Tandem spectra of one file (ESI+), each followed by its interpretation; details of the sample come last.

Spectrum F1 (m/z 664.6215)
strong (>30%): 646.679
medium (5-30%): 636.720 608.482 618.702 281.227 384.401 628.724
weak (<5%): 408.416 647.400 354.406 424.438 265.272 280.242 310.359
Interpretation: Ion formula C42H82NO4+; adduct and structure open. A better scan would help confirm this. Some main peaks are unassigned, so the spectrum may be mixed. Elutes at 25.0 min.

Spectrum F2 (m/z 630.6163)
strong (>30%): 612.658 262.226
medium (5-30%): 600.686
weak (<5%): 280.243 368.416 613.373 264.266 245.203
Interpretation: Best ion formula, uncertain: C42H80NO2+. A better scan would help confirm this. Some main peaks are unassigned, so the spectrum may be mixed. Elutes at 25.3 min.

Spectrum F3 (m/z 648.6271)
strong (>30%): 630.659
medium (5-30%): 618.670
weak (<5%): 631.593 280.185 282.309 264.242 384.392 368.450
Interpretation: Best ion formula, uncertain: C42H82NO3+. Another ion of the same compound would help confirm this. Some main peaks are unassigned, so the spectrum may be mixed. Elutes at 25.3 min.

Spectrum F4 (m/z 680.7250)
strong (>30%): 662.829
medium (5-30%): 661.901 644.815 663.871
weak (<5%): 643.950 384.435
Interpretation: Reads as inorganic or metal-containing ion. Elutes at 25.0 min.

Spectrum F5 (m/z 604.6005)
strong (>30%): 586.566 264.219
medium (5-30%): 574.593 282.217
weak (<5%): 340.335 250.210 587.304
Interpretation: Likely the lipid Cer 40:1;O2 (C40H79NO3, [M+H-H2O]+). A better scan would help confirm this. Elutes at 24.8 min.
Assigned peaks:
  574.593: C39H76NO+ (CH2O lost)
  586.566: C40H74O2+•

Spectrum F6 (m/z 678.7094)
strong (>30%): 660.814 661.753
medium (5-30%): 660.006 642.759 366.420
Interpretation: Reads as inorganic or metal-containing ion. A better scan would help confirm this. Elutes at 25.1 min.

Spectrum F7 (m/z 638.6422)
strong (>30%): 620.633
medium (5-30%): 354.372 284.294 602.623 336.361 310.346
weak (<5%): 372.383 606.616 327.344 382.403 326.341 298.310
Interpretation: Likely the lipid Cer 41:0;O2 (C41H83NO3, [M+H]+). Elutes at 25.4 min.
Assigned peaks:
  284.294: C18H38NO+
  310.346: C21H44N+
  336.361: C23H46N+
  354.372: C23H48NO+
  372.383: C23H50NO2+
  602.623: C41H80NO+ (2 H2O lost)
  606.616: C40H80NO2+ (CH4O lost)
  620.633: C41H82NO2+ (H2O lost)

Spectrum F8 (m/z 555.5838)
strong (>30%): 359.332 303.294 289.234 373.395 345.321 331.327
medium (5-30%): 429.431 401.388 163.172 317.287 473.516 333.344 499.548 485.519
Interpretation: Ion formula C40H75+; adduct and structure open. A better scan would help confirm this. Some main peaks are unassigned, so the spectrum may be mixed. Elutes at 25.2 min.

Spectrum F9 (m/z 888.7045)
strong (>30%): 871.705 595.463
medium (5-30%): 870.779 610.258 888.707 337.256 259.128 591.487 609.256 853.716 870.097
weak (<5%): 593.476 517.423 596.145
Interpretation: Ion formula C57H94NO6+; adduct and structure open. Elutes at 25.1 min.

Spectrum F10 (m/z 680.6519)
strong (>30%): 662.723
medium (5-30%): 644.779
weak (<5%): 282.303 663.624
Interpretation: Best ion formula, uncertain: C43H86NO4+. Some main peaks are unassigned, so the spectrum may be mixed. Elutes at 25.1 min.

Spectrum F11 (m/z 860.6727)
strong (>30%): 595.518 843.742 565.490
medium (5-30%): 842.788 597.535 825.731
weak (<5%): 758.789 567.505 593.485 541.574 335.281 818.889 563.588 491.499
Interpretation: Ion formula C55H90NO6+; adduct and structure open. A better scan would help confirm this. Elutes at 24.9 min.

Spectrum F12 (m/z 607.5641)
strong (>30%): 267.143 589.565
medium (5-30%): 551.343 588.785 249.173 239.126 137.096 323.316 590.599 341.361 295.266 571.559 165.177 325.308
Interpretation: Ion formula C39H75O4+; adduct and structure open. A better scan would help confirm this. Elutes at 25.4 min.

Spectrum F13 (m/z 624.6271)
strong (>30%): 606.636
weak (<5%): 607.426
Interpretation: Ion formula C40H82NO3+; adduct and structure open. A better scan would help confirm this. Some main peaks are unassigned, so the spectrum may be mixed. Elutes at 25.0 min.

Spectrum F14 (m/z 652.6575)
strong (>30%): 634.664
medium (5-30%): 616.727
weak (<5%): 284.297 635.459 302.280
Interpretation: Best ion formula, uncertain: C42H86NO3+. Some main peaks are unassigned, so the spectrum may be mixed. Elutes at 25.3 min.

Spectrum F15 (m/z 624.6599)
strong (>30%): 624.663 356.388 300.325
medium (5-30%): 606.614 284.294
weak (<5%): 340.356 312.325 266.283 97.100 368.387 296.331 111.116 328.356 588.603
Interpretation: Best ion formula, uncertain: C41H86NO2+. A better scan would help confirm this. Elutes at 25.2 min.
Assigned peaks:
  97.100: C7H13+
  111.116: C8H15+
  266.283: C18H36N+
  284.294: C18H38NO+
  296.331: C20H42N+
  300.325: C19H42NO+
  312.325: C20H42NO+
  328.356: C21H46NO+
  340.356: C22H46NO+
  356.388: C23H50NO+
  368.387: C24H50NO+
  624.663: precursor

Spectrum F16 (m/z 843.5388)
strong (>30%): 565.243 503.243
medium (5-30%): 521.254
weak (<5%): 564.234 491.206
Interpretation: Best ion formula, uncertain: C53H71N4O5+. Elutes at 25.2 min.
Assigned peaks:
  503.243: C32H31N4O2+
  521.254: C32H33N4O3+
  565.243: C33H33N4O5+

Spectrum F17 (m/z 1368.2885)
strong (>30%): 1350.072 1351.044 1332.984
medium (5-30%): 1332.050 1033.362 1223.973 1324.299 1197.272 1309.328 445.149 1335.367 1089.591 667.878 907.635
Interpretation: Ion formula C84H171N2O10+; adduct and structure open. Another ion of the same compound would help confirm this. Some main peaks are unassigned, so the spectrum may be mixed. Elutes at 24.8 min.

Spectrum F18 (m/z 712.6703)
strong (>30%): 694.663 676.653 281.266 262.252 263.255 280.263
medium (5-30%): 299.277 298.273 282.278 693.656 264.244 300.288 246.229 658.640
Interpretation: Ion formula C44H88NO5+; adduct and structure open. What was isolated is the M+2 isotope of that ion. Elutes at 25.3 min.

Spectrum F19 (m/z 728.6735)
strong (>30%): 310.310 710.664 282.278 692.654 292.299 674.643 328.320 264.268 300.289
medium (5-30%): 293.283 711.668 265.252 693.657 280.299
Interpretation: A weak lead: Cer 44:0;O5, C44H89NO6, [M+H]+. Elutes at 24.9 min.
Assigned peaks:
  264.268: C18H34N+
  265.252: C18H33O+
  280.299: C19H38N+
  282.278: C18H36NO+
  292.299: C20H38N+
  293.283: C20H37O+
  300.289: C18H38NO2+
  310.310: C20H40NO+
  328.320: C20H42NO2+
  674.643: C44H84NO3+ (3 H2O lost)
  692.654: C44H86NO4+ (2 H2O lost)
  710.664: C44H88NO5+ (H2O lost)

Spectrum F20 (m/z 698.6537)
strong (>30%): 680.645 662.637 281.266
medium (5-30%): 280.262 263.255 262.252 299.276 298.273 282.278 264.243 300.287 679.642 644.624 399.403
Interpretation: Best ion formula, uncertain: C43H86NO5+. What was isolated is the M+2 isotope of that ion. Elutes at 24.8 min.

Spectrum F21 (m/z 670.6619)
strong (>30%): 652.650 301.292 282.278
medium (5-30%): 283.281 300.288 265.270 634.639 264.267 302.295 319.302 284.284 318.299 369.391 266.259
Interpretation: Best ion formula, uncertain: C42H86NO4+. What was isolated is the M+2 isotope of that ion. Elutes at 25.1 min.

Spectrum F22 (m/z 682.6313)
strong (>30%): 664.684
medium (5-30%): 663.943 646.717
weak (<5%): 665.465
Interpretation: Best ion formula, uncertain: C42H84NO5+. Some main peaks are unassigned, so the spectrum may be mixed. Elutes at 25.1 min.

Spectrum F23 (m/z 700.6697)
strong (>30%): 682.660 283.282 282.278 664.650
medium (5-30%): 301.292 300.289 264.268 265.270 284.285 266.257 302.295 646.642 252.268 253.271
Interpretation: Best ion formula, uncertain: C43H88NO5+. What was isolated is the M+2 isotope of that ion. Elutes at 25.2 min.

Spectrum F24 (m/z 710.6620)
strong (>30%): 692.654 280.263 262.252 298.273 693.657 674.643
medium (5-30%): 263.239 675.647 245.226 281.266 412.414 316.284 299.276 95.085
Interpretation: C44H88NO5+; most likely C44H87NO5 as [M+H]+. No structure assigned. Elutes at 25.2 min.
Assigned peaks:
  95.085: C7H11+
  245.226: C18H29+
  262.252: C18H32N+
  280.263: C18H34NO+
  298.273: C18H36NO2+
  316.284: C18H38NO3+
  412.414: C26H54NO2+
  674.643: C44H84NO3+ (2 H2O lost)
  692.654: C44H86NO4+ (H2O lost)

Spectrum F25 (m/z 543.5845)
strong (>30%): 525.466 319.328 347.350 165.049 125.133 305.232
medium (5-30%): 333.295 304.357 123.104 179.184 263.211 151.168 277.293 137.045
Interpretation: Best ion formula, uncertain: C39H75+. A better scan would help confirm this. Elutes at 25.3 min.

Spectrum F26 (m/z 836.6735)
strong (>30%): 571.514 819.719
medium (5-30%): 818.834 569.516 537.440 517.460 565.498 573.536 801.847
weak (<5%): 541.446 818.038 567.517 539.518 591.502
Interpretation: Ion formula C53H90NO6+; adduct and structure open. Likely class: Glycerolipids. A better scan would help confirm this. Elutes at 25.4 min.
Assigned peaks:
  517.460: C34H61O3+
  541.446: C32H61O6+
  565.498: C39H65O2+
  569.516: C38H67NO2+•
  573.536: C42H69+

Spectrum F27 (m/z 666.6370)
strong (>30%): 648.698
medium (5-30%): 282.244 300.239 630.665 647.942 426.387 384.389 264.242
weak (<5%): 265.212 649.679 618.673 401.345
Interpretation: Best ion formula, uncertain: C42H84NO4+. Some main peaks are unassigned, so the spectrum may be mixed. Elutes at 25.4 min.

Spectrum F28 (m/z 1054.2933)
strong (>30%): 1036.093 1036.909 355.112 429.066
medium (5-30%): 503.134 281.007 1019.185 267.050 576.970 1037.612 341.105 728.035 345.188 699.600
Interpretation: Reads as siloxane background ion. A better scan would help confirm this. Elutes at 25.3 min.

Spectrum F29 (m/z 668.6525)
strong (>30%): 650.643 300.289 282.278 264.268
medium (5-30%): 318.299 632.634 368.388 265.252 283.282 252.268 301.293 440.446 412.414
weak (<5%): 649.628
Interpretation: Likely the lipid Cer 42:0;O3 (C42H85NO4, [M+H]+). Elutes at 25.4 min.
Assigned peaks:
  252.268: C17H34N+
  264.268: C18H34N+
  265.252: C18H33O+
  282.278: C18H36NO+
  300.289: C18H38NO2+
  318.299: C18H40NO3+
  368.388: C24H50NO+
  412.414: C26H54NO2+
  440.446: C28H58NO2+
  632.634: C42H82NO2+ (2 H2O lost)
  650.643: C42H84NO3+ (H2O lost)

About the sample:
Source given for the study: soil microbial community
Instrument: LTQ Orbitrap Velos Pro
Preparation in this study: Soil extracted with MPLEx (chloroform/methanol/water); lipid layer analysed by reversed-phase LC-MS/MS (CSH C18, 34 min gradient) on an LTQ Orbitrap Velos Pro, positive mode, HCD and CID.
Sample: method: LC-MS/MS positive mode, reversed-phase lipidomics; time: 30 min after wet-up; material: arid grassland soil; treatment: rewetting with water to 19% gravimetric water
Title: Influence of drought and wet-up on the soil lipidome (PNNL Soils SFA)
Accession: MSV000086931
